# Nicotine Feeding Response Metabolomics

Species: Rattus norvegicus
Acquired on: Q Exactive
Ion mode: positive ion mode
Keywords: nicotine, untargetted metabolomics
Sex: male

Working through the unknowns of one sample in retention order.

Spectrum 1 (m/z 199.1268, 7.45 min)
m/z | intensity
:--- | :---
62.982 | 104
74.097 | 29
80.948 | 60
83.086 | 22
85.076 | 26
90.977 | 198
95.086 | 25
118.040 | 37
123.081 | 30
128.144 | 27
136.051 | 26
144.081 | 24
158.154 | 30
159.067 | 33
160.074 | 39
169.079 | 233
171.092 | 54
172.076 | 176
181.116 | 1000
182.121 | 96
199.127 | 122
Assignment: Mass differences fit H2O to 181.116. No confident formula. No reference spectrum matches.

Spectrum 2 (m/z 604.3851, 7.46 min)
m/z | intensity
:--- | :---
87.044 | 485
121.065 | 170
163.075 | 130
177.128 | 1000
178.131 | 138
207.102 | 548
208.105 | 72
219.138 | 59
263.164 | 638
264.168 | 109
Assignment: Likely Cc1cc(CCC(=O)OCCOCCOCCOC(=O)CCc2cc(C)c(O)c(C(C)(C)C)c2)cc(C(C)(C)C)c1O (C34H50O8, [M+NH4]+). Confidence 0.85.
Candidates for C34H50O8 [M+NH4]+, with the chance of each: Cc1cc(CCC(=O)OCCOCCOCCOC(=O)CCc2cc(C)c(O)c(C(C)(C)C)c2)cc(C(C)(C)C)c1O: 85% | other: 15%
Peak assignments: m/z 87.044 C4H7O2+ | m/z 121.065 C8H9O+ | m/z 163.075 C10H11O2+ | m/z 177.128 C12H17O+ | m/z 207.102 C12H15O3+ | m/z 219.138 C14H19O2+ | m/z 263.164 C16H23O3+

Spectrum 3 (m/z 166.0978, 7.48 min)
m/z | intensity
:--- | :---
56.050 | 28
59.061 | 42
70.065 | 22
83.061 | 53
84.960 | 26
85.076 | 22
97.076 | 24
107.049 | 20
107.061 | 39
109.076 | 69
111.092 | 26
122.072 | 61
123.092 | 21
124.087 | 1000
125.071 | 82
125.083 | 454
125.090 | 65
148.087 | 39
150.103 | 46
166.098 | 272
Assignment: Ion C8H12N3O+, likely [M+H]+ of C8H11N3O; structure open. Confidence 0.90.
Candidates for C8H11N3O [M+H]+, with the chance of each: N-(2,5-dimethylpyrimidin-4-yl)acetamide, CC(=O)Nc1nc(C)ncc1C (in silico): 9% | CC(=O)Nc1cnc(C)nc1C (in silico): 4% | CC(=O)Nc1nc(C)cnc1C (in silico): 4% | other: 83%
Peak assignments: m/z 59.061 C2H7N2+ | m/z 83.061 C4H7N2+ (loss of C4H5NO) | m/z 109.076 C6H9N2+ (loss of C2H3NO) | m/z 122.072 C6H8N3+ (loss of C2H4O) | m/z 124.087 C6H10N3+ (loss of C2H2O) | m/z 125.071 C6H9N2O+ (loss of C2H3N) | m/z 166.098 C8H12N3O+ (precursor)

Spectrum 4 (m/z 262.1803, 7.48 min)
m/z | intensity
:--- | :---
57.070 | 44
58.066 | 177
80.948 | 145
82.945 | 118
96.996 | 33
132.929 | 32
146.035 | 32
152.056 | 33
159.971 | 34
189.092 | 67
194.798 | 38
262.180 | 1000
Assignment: Tentative composition C16H24NO2+. A better scan would help confirm this.

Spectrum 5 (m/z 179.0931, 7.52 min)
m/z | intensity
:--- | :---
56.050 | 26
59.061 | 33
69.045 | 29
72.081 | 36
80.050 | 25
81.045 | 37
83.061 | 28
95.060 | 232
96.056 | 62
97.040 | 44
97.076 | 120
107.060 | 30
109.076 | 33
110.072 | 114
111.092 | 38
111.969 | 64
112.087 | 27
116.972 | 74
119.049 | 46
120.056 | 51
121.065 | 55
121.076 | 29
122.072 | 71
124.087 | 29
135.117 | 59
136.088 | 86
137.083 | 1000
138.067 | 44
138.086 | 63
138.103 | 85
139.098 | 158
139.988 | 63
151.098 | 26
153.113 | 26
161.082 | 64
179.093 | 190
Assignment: Ion C8H11N4O+, likely [M+H]+ of C8H10N4O; structure open. Confidence 0.83.
Peak assignments: m/z 95.060 C5H7N2+ (loss of C3H4N2O) | m/z 96.056 C4H6N3+ (loss of C4H5NO) | m/z 97.040 C4H5N2O+ (loss of C4H6N2) | m/z 97.076 C5H9N2+ (loss of C3H2N2O) | m/z 110.072 C5H8N3+ (loss of C3H3NO) | m/z 120.056 C6H6N3+ (loss of C2H5NO) | m/z 122.072 C6H8N3+ (loss of C2H3NO) | m/z 136.088 C7H10N3+ (loss of HNCO) | m/z 137.083 C6H9N4+ (loss of C2H2O) | m/z 138.067 C6H8N3O+ (loss of C2H3N) | m/z 161.082 C8H9N4+ (loss of H2O) | m/z 179.093 C8H11N4O+ (precursor)

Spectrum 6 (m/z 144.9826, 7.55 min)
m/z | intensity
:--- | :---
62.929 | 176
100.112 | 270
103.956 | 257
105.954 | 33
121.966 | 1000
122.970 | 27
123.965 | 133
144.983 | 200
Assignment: Reads as inorganic or metal-containing ion. Confidence 0.80.

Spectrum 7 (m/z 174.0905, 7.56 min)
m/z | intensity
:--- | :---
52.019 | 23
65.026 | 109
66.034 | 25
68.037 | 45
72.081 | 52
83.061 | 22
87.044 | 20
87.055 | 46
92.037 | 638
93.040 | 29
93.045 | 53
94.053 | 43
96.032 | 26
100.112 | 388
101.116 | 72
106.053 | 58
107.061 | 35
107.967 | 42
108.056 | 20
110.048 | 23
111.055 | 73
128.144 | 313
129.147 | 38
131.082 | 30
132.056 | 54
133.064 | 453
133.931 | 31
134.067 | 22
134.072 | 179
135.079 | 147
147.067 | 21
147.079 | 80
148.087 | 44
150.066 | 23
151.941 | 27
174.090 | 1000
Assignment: Mass differences fit HCN to 147.079. Low-mass fragments fit 134.072 C7H8N3+, 132.056 C7H6N3+, 107.061 C6H7N2+, 100.112 C6H14N+, 72.081 C4H10N+. No confident formula. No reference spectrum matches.

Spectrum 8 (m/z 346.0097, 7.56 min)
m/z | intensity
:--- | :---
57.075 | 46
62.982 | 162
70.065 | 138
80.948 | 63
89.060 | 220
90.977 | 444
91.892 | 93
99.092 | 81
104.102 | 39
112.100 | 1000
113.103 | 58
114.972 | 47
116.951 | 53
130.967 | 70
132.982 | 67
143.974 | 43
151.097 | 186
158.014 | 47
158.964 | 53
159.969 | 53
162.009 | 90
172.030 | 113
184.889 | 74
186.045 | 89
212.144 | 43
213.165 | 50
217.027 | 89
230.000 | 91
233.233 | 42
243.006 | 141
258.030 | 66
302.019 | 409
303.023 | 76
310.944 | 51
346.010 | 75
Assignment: Probably not a sample metabolite as such: iron adduct ion, FeC10H14N2O8+. A better scan would help confirm this. Confidence 0.70.

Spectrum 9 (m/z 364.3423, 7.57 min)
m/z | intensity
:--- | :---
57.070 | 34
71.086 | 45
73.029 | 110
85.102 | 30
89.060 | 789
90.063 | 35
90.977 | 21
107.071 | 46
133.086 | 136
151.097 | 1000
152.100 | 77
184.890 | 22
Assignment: Tentatively 2-[2-(2-tetradecoxyethoxy)ethoxy]ethanol, CCCCCCCCCCCCCCOCCOCCOCCO or a related isomer (C20H42O4, [M+NH4]+). Confidence 0.52.
Candidates for C20H42O4 [M+NH4]+, with the chance of each: 2-[2-(2-tetradecoxyethoxy)ethoxy]ethanol, CCCCCCCCCCCCCCOCCOCCOCCO: 52% | 2-[2-(2-tetradecan-2-yloxyethoxy)ethoxy]ethanol, CCCCCCCCCCCCC(C)OCCOCCOCCO: 5% | other: 43%
Peak assignments: m/z 71.086 C5H11+ | m/z 73.029 C3H5O2+ | m/z 107.071 C4H11O3+ | m/z 151.097 C6H15O4+

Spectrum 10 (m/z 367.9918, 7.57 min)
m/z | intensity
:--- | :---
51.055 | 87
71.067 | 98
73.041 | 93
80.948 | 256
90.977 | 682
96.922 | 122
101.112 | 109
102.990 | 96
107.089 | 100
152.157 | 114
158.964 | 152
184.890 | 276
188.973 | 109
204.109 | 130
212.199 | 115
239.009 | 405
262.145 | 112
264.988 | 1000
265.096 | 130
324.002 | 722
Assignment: Reads as inorganic or metal-containing ion. Confidence 0.80.

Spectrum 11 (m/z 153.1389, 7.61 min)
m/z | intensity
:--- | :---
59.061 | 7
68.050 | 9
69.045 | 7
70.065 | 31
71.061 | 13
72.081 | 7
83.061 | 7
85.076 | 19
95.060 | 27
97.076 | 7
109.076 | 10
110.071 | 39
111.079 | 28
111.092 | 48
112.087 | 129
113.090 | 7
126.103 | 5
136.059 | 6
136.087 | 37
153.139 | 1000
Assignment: Composition C9H17N2+; not identified further.

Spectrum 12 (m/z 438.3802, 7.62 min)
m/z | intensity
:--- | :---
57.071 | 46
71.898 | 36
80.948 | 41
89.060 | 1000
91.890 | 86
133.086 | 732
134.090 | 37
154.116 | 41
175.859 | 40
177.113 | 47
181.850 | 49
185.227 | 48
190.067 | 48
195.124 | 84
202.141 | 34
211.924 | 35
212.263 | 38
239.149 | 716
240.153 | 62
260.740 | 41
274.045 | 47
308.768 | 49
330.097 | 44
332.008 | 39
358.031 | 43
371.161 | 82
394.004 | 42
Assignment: Ion C23H52NO6+, likely [M+NH4]+ of C23H48O6; structure open. Confidence 0.87.
Candidates for C23H48O6 [M+NH4]+, with the chance of each: 2-[2-[2-[2-(2-tridecoxyethoxy)ethoxy]ethoxy]ethoxy]ethanol, CCCCCCCCCCCCCOCCOCCOCCOCCOCCO: 13% | CCCCCCCCCCCC(C)OCCOCCOCCOCCOCCO (in silico): 8% | CCCCCCCC(CCCCC)OCCOCCOCCOCCOCCO: 3% | other: 76%
Peak assignments: m/z 57.071 C4H9+ | m/z 185.227 C13H29+ | m/z 195.124 C8H19O5+ | m/z 239.149 C10H23O6+

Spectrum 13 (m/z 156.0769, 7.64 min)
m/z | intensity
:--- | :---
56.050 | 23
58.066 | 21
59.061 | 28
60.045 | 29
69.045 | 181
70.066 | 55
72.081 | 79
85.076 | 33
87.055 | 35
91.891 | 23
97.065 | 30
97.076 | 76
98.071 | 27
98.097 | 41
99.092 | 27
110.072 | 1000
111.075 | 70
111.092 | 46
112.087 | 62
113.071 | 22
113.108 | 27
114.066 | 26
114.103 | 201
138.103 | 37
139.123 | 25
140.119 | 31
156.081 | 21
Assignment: [M+H]+ of C6H9N3O2; best candidate, uncertain: histidine, NC(Cc1c[nH]cn1)C(=O)O. Confidence 0.63.
Candidates for C6H9N3O2 [M+H]+, with the chance of each: histidine, NC(Cc1c[nH]cn1)C(=O)O: 63% | other: 37%
Peak assignments: m/z 69.045 C3H5N2+ (loss of C3H5NO2) | m/z 70.066 C4H8N+ (loss of C2H2N2O2) | m/z 72.081 C4H10N+ (loss of C2N2O2) | m/z 97.076 C5H9N2+ (loss of CHNO2) | m/z 110.072 C5H8N3+ (loss of CH2O2) | m/z 112.087 C5H10N3+ (loss of CO2)

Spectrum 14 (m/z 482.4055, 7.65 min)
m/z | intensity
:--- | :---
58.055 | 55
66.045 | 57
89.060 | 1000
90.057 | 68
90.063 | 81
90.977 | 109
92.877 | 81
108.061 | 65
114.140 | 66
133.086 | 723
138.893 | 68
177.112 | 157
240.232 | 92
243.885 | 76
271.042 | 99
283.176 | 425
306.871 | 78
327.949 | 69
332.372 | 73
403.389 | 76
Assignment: Ion C25H56NO7+, likely [M+NH4]+ of C25H52O7; structure open. A better scan would help confirm this. Confidence 0.84.
Candidates for C25H52O7 [M+NH4]+, with the chance of each: CCCCCCCCCCCCCOCCOCCOCCOCCOCCOCCO: 22% | CCCCCCCCCCCC(C)OCCOCCOCCOCCOCCOCCO (in silico): 6% | other: 72%
Peak assignments: m/z 240.232 C15H30NO+ | m/z 283.176 C12H27O7+

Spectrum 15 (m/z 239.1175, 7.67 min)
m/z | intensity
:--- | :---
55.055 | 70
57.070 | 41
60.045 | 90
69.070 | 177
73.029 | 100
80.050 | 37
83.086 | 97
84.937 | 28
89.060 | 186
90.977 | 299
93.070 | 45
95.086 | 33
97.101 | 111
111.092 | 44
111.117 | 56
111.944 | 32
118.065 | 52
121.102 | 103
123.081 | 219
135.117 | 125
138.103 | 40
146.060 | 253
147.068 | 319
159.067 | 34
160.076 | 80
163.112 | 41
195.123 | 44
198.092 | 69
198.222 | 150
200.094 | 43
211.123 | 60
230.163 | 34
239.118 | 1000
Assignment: Tentative composition C15H15N2O+. A better scan would help confirm this. Confidence 0.72.
Peak assignments: m/z 55.055 C4H7+ | m/z 57.070 C4H9+ | m/z 60.045 C2H6NO+ | m/z 69.070 C5H9+ | m/z 80.050 C5H6N+ | m/z 93.070 C7H9+ | m/z 95.086 C7H11+ | m/z 118.065 C8H8N+ | m/z 123.081 C8H11O+ | m/z 146.060 C9H8NO+ (loss of C6H7N) | m/z 147.068 C9H9NO+• | m/z 160.076 C10H10NO+ (loss of C5H5N) | m/z 198.092 C13H12NO+ (loss of C2H3N) | m/z 211.123 C14H15N2+ (loss of CO) | m/z 239.118 C15H15N2O+ (precursor)

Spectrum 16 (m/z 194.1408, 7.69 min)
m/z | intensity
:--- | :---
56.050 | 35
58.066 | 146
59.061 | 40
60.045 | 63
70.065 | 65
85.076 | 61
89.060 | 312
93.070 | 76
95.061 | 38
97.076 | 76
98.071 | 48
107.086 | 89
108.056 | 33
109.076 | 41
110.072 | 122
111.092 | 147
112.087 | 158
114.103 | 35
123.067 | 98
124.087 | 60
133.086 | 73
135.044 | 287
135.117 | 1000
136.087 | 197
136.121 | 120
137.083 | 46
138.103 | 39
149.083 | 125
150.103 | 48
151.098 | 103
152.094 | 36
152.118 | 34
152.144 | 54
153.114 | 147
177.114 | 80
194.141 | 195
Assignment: Tentative composition C9H16N5+. This ion alone may not settle the call.
